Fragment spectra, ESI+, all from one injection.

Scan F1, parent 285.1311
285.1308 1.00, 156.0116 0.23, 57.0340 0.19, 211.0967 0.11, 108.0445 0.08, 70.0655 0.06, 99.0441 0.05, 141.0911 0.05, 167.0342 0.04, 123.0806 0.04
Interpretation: Low-mass fragments fit 70.0655 C4H8N+, 57.0340 C3H5O+. Often a marker: 70.0655 (proline immonium); isomers are possible. Retention 2.1 min.

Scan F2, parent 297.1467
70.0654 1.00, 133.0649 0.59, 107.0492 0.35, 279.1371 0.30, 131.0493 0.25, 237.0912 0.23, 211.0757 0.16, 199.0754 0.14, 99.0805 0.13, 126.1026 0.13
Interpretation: Mass differences fit H2O to 279.1371. Low-mass fragments fit 70.0654 C4H8N+. Often a marker: 70.0654 (proline immonium); isomers are possible. Ranked ion formulas (unconfirmed): C14H22ClN4O+ (92% of fragment height). Retention 2.1 min.

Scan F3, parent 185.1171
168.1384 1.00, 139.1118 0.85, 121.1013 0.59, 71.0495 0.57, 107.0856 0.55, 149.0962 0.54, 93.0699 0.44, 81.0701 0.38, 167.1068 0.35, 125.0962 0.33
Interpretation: Likely formula C10H16O3 ([M+H]+, ion C10H17O3+). Retention 2.1 min.
Fragment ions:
71.0495 C4H7O+ (loss of C6H10O2)
81.0701 C6H9+ (loss of C4H8O3)
93.0699 C7H9+ (loss of C3H8O3)
107.0856 C8H11+ (loss of C2H6O3)
121.1013 C9H13+ (loss of CH2O2 + H2O)
125.0962 C8H13O+ (loss of C2H4O2)
139.1118 C9H15O+ (loss of CH2O2)
149.0962 C10H13O+ (loss of 2 H2O)
167.1068 C10H15O2+ (loss of H2O)

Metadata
Organism or sample type: Homo sapiens
MS platform: Q Exactive
This injection: material: oral cavity swab; extract: ethanol-water (9:1); method: C18 reverse phase, positive ESI, Q Exactive; time: day 2
